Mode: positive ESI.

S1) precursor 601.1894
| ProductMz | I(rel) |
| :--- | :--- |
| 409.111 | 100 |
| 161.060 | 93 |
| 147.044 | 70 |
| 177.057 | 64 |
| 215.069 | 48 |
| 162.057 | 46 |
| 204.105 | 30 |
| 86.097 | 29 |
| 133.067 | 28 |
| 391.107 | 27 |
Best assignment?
Fragments with one fitting formula: 86.097 C5H12N+. Often a marker: 86.097 (leucine or isoleucine immonium); isomers are possible. It comes off at 3.2 min.

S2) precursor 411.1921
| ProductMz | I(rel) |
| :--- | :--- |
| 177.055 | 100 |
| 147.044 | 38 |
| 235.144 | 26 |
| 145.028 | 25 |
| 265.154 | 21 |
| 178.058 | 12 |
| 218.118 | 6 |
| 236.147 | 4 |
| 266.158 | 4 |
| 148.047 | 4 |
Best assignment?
[M+H]+ of C23H26N2O5, probably COc1cc(C=CC(=O)NCCCCNC(=O)C=Cc2ccc(O)cc2)ccc1O. (p = 0.71). It comes off at 3.2 min.
Candidates for C23H26N2O5 [M+H]+, with the chance of each: COc1cc(C=CC(=O)NCCCCNC(=O)C=Cc2ccc(O)cc2)ccc1O 0.71 | Coumaroyl feruloylputrescine, COc1cc(C=CC(=O)N(CCCCN)C(=O)C=Cc2ccc(O)cc2)ccc1O 0.04 | not listed 0.25
Fragment ions: 265.154 C14H21N2O3+ | 235.144 C13H19N2O2+ | 218.118 C13H16NO2+ | 177.055 C10H9O3+ feruloyl acylium | 147.044 C9H7O2+ coumaroyl acylium | 145.028 C9H5O2+

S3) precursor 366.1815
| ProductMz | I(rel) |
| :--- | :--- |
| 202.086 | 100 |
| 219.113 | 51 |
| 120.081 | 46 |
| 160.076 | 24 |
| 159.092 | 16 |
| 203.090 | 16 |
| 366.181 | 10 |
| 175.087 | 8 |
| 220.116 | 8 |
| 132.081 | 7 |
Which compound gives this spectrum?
[M+H]+ of C21H23N3O3; probably COC(=O)C(Cc1c[nH]c2ccccc12)NC(=O)C(N)Cc1ccccc1 or a near isomer. (p = 0.75). It comes off at 3.2 min.
Candidates for C21H23N3O3 [M+H]+, with the chance of each: COC(=O)C(Cc1c[nH]c2ccccc12)NC(=O)C(N)Cc1ccccc1 0.75 | not listed 0.25
Fragment ions: 366.181 C21H24N3O3+ precursor | 219.113 C12H15N2O2+ | 202.086 C12H12NO2+ | 175.087 C10H11N2O+ | 160.076 C10H10NO+ | 159.092 C10H11N2+ | 132.081 C9H10N+ | 120.081 C8H10N+

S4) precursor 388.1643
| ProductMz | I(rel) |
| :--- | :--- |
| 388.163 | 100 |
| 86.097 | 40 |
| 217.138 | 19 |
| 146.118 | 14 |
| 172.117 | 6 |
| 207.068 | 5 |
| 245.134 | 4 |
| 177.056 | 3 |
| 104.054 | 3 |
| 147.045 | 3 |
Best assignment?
[M+Na]+ of C21H23N3O3; probably COC(=O)C(Cc1c[nH]c2ccccc12)NC(=O)C(N)Cc1ccccc1 or a near isomer. Class: Carboxylic acids and derivatives. Another ion of the same compound would help confirm this. (p = 0.70). It comes off at 3.2 min.
Fragment ions: 388.163 C21H23N3NaO3+ precursor | 245.134 C19H17+ | 207.068 C14H9NO+• | 146.118 C7H16NO2+ | 86.097 C5H12N+

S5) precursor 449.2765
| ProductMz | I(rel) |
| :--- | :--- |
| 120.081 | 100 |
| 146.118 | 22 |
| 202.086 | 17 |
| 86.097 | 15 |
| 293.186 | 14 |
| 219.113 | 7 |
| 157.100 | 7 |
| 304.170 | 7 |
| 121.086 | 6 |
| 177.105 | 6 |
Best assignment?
Ion formula probably C23H37N4O5+. (p = 0.58). It comes off at 3.2 min.
Fragment ions: 304.170 C21H22NO+ | 293.186 C16H25N2O3+ | 219.113 C12H15N2O2+ | 202.086 C12H12NO2+ | 146.118 C7H16NO2+ | 120.081 C8H10N+ | 86.097 C5H12N+

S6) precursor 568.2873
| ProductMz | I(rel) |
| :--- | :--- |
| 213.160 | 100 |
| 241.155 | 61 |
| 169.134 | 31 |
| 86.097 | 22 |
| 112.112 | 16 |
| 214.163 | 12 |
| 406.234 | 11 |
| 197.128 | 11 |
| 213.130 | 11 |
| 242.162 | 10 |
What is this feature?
Ion formula probably C27H42N3O10+. (p = 0.59). It comes off at 3.2 min.
Fragment ions: 406.234 C21H32N3O5+ | 241.155 C12H21N2O3+ | 213.160 C11H21N2O2+ | 197.128 C10H17N2O2+ | 169.134 C9H17N2O+ | 112.112 C7H14N+ | 86.097 C5H12N+

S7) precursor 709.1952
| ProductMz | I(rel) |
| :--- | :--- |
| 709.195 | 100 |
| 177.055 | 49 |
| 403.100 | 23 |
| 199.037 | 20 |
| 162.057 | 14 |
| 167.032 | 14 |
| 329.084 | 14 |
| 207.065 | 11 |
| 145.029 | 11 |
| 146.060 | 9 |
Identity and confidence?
Tentatively COc1cc(C=CC(=O)OC2C(O)C(CO)OC2(COC(C)=O)OC2OC(COC(C)=O)C(O)C(OC(C)=O)C2OC(C)=O)ccc1O or a related isomer (C30H38O18, [M+Na]+). (p = 0.51). It comes off at 3.2 min.
Fragment ions: 709.195 C30H38NaO18+ precursor | 329.084 C12H18NaO9+ | 207.065 C11H11O4+ | 199.037 C10H8NaO3+ | 177.055 C10H9O3+ | 167.032 C6H8NaO4+ | 145.029 C9H5O2+

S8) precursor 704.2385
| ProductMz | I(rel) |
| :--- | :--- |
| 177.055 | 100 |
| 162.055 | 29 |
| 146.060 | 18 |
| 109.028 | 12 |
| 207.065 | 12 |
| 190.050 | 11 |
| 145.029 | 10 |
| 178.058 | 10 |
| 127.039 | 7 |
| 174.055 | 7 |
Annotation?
Ion formula probably C30H42NO18+. (p = 0.82). It comes off at 3.2 min.
Fragment ions: 207.065 C11H11O4+ | 190.050 C10H8NO3+ | 177.055 C10H9O3+ | 174.055 C10H8NO2+ | 162.055 C9H8NO2+ | 145.029 C9H5O2+ | 127.039 C6H7O3+ | 109.028 C6H5O2+

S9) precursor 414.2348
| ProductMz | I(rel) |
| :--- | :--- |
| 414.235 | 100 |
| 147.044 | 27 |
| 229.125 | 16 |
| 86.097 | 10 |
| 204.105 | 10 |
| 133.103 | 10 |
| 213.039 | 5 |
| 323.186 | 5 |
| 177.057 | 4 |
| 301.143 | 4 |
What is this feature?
Likely formula C21H33N3O4 ([M+Na]+, ion C21H33N3NaO4+). Another ion of the same compound would help confirm this. (p = 0.86). It comes off at 3.3 min.
Fragment ions: 414.235 C21H33N3NaO4+ precursor | 213.039 C10H8NNaO3+• | 177.057 C13H7N+• | 147.044 C9H7O2+ | 86.097 C5H12N+

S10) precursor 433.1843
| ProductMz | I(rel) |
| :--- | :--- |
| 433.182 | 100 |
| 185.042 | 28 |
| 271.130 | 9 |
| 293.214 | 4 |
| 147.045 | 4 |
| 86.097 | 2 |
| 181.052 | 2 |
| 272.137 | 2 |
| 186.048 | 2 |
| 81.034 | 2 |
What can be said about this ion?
Ion formula probably C21H30NaO8+. (p = 0.51). It comes off at 3.3 min.
Fragment ions: 433.182 C21H30NaO8+ precursor | 271.130 C15H20NaO3+ | 185.042 C6H10NaO5+ | 147.045 C9H7O2+ | 81.034 C5H5O+

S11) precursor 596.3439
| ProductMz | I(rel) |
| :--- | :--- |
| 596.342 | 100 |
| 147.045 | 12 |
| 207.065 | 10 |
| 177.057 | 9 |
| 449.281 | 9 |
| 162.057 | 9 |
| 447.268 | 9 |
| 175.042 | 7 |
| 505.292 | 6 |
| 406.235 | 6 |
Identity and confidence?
No annotation. It comes off at 3.3 min.

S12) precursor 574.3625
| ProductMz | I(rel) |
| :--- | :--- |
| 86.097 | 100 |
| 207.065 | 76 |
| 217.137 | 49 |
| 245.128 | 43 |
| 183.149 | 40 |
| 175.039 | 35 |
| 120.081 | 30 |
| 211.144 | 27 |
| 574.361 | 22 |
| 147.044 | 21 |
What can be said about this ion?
Fragments with one fitting formula: 120.081 C8H10N+, 86.097 C5H12N+. Often a marker: 120.081 (phenylalanine immonium), 86.097 (leucine or isoleucine immonium); isomers are possible. It comes off at 3.3 min.

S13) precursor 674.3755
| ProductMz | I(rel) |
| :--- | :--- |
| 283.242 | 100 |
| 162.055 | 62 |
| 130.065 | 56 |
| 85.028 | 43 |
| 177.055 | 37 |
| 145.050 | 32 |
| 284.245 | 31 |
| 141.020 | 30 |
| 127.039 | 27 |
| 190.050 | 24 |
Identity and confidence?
Ion formula probably C33H56NO13+. (p = 0.79). It comes off at 3.3 min.
Fragment ions: 283.242 C21H31+ | 190.050 C10H8NO3+ | 177.055 C10H9O3+ | 162.055 C9H8NO2+ | 145.050 C6H9O4+ | 127.039 C6H7O3+ | 85.028 C4H5O2+

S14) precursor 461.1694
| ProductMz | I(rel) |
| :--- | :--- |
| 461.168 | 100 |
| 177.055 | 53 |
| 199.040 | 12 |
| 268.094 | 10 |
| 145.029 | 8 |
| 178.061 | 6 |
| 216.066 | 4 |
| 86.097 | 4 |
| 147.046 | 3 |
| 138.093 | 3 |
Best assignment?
Likely formula C24H26N2O6 ([M+Na]+, ion C24H26N2NaO6+). Class: Cinnamic acids and derivatives. (p = 0.76). It comes off at 3.3 min.
Candidates for C24H26N2O6 [M+Na]+, with the chance of each: COc1cc(C=CC(=O)NCC=CCNC(=O)C=Cc2ccc(O)c(OC)c2)ccc1O (in silico) 0.10 | COc1cc(C=CC(=O)NC2CCC2NC(=O)C=Cc2ccc(O)c(OC)c2)ccc1O (in silico) 0.05 | COc1ccc(C=CC(=O)NC2CC(NC(=O)C=Cc3ccc(OC)c(O)c3)C2)cc1O 0.04 | COc1cc(C=CC(=O)N2CCN(C(=O)C=Cc3ccc(O)c(OC)c3)CC2)ccc1O 0.03 | not listed 0.78
Fragment ions: 461.168 C24H26N2NaO6+ precursor | 268.094 C14H15NNaO3+ | 216.066 C12H10NO3+ | 199.040 C12H7O3+ | 177.055 C10H9O3+ | 145.029 C9H5O2+ | 86.097 C5H12N+

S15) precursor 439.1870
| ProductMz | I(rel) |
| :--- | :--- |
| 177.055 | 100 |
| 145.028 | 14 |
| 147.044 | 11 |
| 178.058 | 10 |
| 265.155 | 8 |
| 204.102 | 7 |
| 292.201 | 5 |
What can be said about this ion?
Likely formula C24H26N2O6 ([M+H]+, ion C24H27N2O6+). Another ion of the same compound would help confirm this. (p = 0.73). It comes off at 3.3 min.
Fragment ions: 265.155 C14H21N2O3+ | 204.102 C12H14NO2+ | 177.055 C10H9O3+ | 147.044 C9H7O2+ | 145.028 C9H5O2+

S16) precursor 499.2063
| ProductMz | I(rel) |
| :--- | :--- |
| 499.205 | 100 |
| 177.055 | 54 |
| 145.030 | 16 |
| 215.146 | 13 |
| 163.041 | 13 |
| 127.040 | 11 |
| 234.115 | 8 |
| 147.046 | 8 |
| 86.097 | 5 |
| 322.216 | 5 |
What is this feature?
Ion formula probably C24H32N2NaO8+. Another ion of the same compound would help confirm this. (p = 0.63). It comes off at 3.3 min.
Fragment ions: 499.205 C24H32N2NaO8+ precursor | 177.055 C10H9O3+ | 127.040 C7H6NNa+• | 86.097 C5H12N+

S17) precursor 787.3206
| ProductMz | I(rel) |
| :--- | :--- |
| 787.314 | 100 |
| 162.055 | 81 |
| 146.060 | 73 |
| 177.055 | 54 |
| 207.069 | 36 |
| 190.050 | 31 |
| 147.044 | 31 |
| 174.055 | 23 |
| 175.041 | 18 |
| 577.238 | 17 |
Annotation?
No confident match or formula. It comes off at 3.3 min.

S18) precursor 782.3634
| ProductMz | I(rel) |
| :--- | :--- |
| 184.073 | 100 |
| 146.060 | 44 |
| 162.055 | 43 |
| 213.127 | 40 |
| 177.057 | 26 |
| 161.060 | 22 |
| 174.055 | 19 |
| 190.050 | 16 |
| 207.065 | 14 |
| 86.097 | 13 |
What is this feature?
Fragments with one fitting formula: 86.097 C5H12N+. It comes off at 3.3 min.

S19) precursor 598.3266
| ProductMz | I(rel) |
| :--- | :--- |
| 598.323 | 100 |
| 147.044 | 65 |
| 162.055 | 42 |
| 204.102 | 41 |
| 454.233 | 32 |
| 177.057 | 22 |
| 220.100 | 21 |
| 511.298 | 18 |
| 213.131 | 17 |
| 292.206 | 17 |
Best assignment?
Unassigned. It comes off at 3.3 min.

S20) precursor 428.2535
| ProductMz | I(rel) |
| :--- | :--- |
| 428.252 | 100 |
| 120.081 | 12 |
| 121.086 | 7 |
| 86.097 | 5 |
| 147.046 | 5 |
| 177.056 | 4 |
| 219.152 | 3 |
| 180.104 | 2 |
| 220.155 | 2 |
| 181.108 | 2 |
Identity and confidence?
Ion formula probably C22H35N3NaO4+. Another ion of the same compound would help confirm this. (p = 0.52). It comes off at 3.3 min.
Fragment ions: 428.252 C22H35N3NaO4+ precursor | 220.155 C10H22NO4+ | 121.086 C5H13O3+ | 120.081 C8H10N+ | 86.097 C5H12N+

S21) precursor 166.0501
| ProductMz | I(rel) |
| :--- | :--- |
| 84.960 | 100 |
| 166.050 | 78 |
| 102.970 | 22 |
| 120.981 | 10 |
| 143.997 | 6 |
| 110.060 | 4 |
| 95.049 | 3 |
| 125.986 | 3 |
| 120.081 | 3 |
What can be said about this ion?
Likely calcium adduct ion: CaC2H12N3O3+. (p = 0.59). It comes off at 3.4 min.

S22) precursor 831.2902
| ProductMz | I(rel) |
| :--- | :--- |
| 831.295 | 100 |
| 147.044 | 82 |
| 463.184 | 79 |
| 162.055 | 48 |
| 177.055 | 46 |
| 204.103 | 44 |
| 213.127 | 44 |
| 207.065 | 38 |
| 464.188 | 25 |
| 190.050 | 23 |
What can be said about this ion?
Ion formula probably C41H48N2NaO15+. Another ion of the same compound would help confirm this. (p = 0.62). It comes off at 3.4 min.
Fragment ions: 831.295 C41H48N2NaO15+ precursor | 213.127 C15H17O+ | 207.065 C11H11O4+ | 204.103 C12H14NO2+ | 190.050 C10H8NO3+ | 177.055 C10H9O3+ | 162.055 C9H8NO2+ | 147.044 C9H7O2+

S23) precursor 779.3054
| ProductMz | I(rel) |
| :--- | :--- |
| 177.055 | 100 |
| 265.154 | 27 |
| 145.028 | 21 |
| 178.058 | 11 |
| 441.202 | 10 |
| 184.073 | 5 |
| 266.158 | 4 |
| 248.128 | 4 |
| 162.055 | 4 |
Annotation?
Likely formula C40H46N2O14 ([M+H]+, ion C40H47N2O14+). Class: Cinnamic acids and derivatives. (p = 0.88). It comes off at 3.4 min.
Fragment ions: 441.202 C24H29N2O6+ | 265.154 C14H21N2O3+ | 177.055 C10H9O3+ | 145.028 C9H5O2+

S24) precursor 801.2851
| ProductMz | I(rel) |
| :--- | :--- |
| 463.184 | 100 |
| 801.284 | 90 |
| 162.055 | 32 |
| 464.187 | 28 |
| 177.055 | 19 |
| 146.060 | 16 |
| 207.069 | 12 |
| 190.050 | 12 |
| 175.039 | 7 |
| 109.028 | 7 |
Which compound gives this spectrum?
Likely formula C40H46N2O14 ([M+Na]+, ion C40H46N2NaO14+). Another ion of the same compound would help confirm this. (p = 0.83). It comes off at 3.4 min.
Fragment ions: 801.284 C40H46N2NaO14+ precursor | 207.069 C14H9NO+• | 190.050 C10H8NO3+ | 177.055 C10H9O3+ | 175.039 C10H7O3+ | 162.055 C9H8NO2+ | 146.060 C9H8NO+ | 109.028 C6H5O2+

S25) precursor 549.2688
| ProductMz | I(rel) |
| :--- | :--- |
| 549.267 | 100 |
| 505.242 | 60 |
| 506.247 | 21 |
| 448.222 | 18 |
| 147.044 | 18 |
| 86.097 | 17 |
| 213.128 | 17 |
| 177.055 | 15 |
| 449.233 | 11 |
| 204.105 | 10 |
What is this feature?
Likely formula C28H38N4O6 ([M+Na]+, ion C28H38N4NaO6+). Another ion of the same compound would help confirm this. (p = 0.76). It comes off at 3.4 min.
Fragment ions: 549.267 C28H38N4NaO6+ precursor | 213.128 C15H17O+ | 177.055 C10H9O3+ | 147.044 C9H7O2+ | 86.097 C5H12N+

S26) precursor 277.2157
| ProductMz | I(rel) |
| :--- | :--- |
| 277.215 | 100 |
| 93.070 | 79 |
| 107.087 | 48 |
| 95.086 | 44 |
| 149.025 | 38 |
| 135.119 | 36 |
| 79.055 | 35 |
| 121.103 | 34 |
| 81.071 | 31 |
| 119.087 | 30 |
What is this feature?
Candidate ion formulas, none certain: C18H29O2+ (44% of fragment height). Under C18H29O2+: peaks explained: 107.087 C8H11+, 95.086 C7H11+, 93.070 C7H9+, 81.071 C6H9+, 79.055 C6H7+. It comes off at 3.4 min.

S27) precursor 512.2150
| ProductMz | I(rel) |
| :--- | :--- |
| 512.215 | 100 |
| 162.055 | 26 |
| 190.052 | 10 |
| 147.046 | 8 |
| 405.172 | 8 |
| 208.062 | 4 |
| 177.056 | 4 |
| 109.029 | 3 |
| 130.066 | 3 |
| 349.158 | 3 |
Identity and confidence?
Fragments with one fitting formula: 109.029 C6H5O2+. It comes off at 3.4 min.

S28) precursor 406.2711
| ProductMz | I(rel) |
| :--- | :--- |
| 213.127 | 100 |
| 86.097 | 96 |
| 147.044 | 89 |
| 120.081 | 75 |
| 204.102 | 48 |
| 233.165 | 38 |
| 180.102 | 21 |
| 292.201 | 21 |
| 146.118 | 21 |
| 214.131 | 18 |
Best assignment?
Likely formula C22H35N3O4 ([M+H]+, ion C22H36N3O4+). A better scan would help confirm this. (p = 0.86). It comes off at 3.4 min.
Fragment ions: 292.201 C16H26N3O2+ | 233.165 C14H21N2O+ | 213.127 C15H17O+ | 204.102 C12H14NO2+ | 180.102 C10H14NO2+ | 147.044 C9H7O2+ | 146.118 C7H16NO2+ | 120.081 C8H10N+ | 86.097 C5H12N+

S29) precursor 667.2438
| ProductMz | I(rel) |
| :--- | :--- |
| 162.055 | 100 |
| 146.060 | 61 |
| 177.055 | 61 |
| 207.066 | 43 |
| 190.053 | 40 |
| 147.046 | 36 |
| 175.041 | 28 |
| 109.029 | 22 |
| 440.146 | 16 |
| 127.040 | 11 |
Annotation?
Fragments with one fitting formula: 109.029 C6H5O2+. It comes off at 3.4 min.

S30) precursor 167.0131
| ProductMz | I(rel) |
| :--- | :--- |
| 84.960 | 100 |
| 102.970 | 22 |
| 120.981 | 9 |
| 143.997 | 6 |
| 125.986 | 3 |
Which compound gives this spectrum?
Reads as inorganic or metal-containing ion. (p = 0.80). It comes off at 3.4 min.

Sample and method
Organism or sample type: Zea mays
Mass spectrometer: Q-Exactive
Preparation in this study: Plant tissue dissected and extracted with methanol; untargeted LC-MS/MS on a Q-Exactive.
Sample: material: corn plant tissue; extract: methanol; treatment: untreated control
Dataset: Corn-Bacillus Interaction V
Repository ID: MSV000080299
